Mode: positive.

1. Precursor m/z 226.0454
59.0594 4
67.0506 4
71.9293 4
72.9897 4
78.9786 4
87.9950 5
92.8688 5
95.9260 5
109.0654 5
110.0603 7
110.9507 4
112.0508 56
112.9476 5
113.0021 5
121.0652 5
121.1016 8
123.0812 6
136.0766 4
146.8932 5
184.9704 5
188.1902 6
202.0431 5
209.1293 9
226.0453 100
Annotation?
Low-mass fragments fit 112.0508 C4H6N3O+. Observed at 1.0 min.

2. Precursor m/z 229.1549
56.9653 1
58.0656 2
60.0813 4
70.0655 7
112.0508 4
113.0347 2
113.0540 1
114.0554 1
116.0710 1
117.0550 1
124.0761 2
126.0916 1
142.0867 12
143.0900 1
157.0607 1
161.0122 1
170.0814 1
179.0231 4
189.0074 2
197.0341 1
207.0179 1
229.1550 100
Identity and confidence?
Best ion formula, uncertain: C11H21N2O3+. Likely class: Carboxylic acids and derivatives. (p = 0.90). Observed at 1.0 min.
Candidates for C11H20N2O3 [M]+, with the chance of each: Tmap, CC(C(=O)N1CCCC1C(=O)[O-])[N+](C)(C)C, p=0.30; something else, p=0.70
Peaks: 58.0656: C3H8N+ (C8H13NO3 lost); 60.0813: C3H10N+ (C8H11NO3 lost); 70.0655: C4H8N+ (C7H13NO3 lost); 113.0347: C4H5N2O2+ (C7H16O lost); 116.0710: C5H10NO2+ (C6H11NO lost); 117.0550: C5H9O3+ (C6H12N2 lost); 124.0761: C7H10NO+ (C4H11NO2 lost); 126.0916: C7H12NO+ (C4H9NO2 lost); 142.0867: C7H12NO2+ (C4H9NO lost); 157.0607: C6H9N2O3+ (C5H12 lost); 170.0814: C8H12NO3+ (C3H9N lost); 229.1550: C11H21N2O3+ (precursor)

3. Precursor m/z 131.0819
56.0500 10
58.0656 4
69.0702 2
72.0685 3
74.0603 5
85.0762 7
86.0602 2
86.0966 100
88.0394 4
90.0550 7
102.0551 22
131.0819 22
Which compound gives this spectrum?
Ion C5H11N2O2+, likely [M+H]+ of C5H10N2O2; structure open. Some main peaks are unassigned, so the spectrum may be mixed. Observed at 1.1 min.

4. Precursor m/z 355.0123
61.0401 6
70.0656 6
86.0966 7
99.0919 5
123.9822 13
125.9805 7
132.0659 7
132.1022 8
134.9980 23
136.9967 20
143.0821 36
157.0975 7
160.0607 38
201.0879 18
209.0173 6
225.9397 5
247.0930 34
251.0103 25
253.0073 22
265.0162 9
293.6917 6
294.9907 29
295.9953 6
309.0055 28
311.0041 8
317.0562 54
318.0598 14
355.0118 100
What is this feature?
Losses from the precursor: C2H4O2 to 294.9907. Low-mass fragments fit 143.0821 C6H11N2O2+, 132.1022 C6H14NO2+, 132.0659 C5H10NO3+, 99.0919 C5H11N2+, 86.0966 C5H12N+, 70.0656 C4H8N+. Observed at 1.0 min.

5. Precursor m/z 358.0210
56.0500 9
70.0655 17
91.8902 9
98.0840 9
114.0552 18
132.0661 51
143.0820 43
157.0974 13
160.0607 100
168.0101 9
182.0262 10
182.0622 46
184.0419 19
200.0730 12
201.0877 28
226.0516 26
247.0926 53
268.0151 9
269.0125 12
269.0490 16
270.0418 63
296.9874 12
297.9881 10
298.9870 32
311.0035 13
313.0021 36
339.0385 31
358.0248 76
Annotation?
Low-mass fragments fit 143.0820 C6H11N2O2+, 132.0661 C5H10NO3+, 114.0552 C5H8NO2+, 70.0655 C4H8N+, 56.0500 C3H6N+. Observed at 1.0 min.

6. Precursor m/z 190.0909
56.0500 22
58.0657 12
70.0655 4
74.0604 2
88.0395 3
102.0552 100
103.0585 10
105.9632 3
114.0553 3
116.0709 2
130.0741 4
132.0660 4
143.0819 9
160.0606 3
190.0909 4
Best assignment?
Tentatively 2-[3-(carboxymethyl)imidazolidin-1-yl]acetic acid, O=C(O)CN1CCN(CC(=O)O)C1 (C7H12N2O4, [M+H]+). Likely class: Carboxylic acids and derivatives. What was isolated is the M+1 isotope of that ion. (p = 0.58). Observed at 1.0 min.

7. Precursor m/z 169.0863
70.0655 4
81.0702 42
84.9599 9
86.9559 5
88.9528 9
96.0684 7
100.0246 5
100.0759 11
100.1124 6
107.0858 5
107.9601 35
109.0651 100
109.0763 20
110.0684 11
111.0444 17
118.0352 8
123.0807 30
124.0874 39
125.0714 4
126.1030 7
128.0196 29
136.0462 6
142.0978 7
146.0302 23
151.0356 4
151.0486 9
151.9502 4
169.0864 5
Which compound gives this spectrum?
Ion C9H13O3+, likely [M+H]+ of C9H12O3; structure open. (p = 0.81). Observed at 0.9 min.
Candidates for C9H12O3 [M+H]+, with the chance of each: 8-oxaspiro[4.5]decane-7,9-dione, O=C1CC2(CCCC2)CC(=O)O1, p=0.08; 3-methyl-2-(3-oxobutyl)-2H-furan-5-one, CC(=O)CCC1OC(=O)C=C1C, p=0.04; something else, p=0.88
Peaks: 81.0702: C6H9+ (C3H4O3 lost); 107.0858: C8H11+ (CH2O3 lost); 109.0651: C7H9O+ (C2H4O2 lost); 111.0444: C6H7O2+ (C3H6O lost); 123.0807: C8H11O+ (CH2O2 lost); 169.0864: C9H13O3+ (precursor)

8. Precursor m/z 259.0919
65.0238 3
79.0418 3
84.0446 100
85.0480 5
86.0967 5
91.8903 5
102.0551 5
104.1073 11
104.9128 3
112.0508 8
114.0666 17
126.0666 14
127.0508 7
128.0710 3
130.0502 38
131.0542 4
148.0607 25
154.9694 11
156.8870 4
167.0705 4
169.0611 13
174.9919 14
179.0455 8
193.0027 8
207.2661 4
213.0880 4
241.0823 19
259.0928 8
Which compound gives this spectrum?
Best ion formula, uncertain: C10H15N2O6+. Likely class: Carboxylic acids and derivatives. (p = 0.55). Observed at 1.0 min.
Peaks: 84.0446: C4H6NO+ (C6H9NO5 lost); 86.0967: C5H12N+ (C5H3NO6 lost); 102.0551: C4H8NO2+ (C6H7NO4 lost); 127.0508: C5H7N2O2+ (C5H8O4 lost); 130.0502: C5H8NO3+ (C5H7NO3 lost); 148.0607: C5H10NO4+ (C5H5NO2 lost); 167.0705: C9H11O3+ (CH4N2O3 lost); 169.0611: C7H9N2O3+ (C3H6O3 lost); 179.0455: C8H7N2O3+ (C2H8O3 lost); 213.0880: C9H13N2O4+ (CH2O2 lost); 241.0823: C10H13N2O5+ (H2O lost); 259.0928: C10H15N2O6+ (precursor)

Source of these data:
Organism: Rattus norvegicus
Instrument: Q Exactive
Sample: time: baseline; sex: male
Dataset: Nicotine Feeding Response Metabolomics
Tags: nicotine, untargetted metabolomics
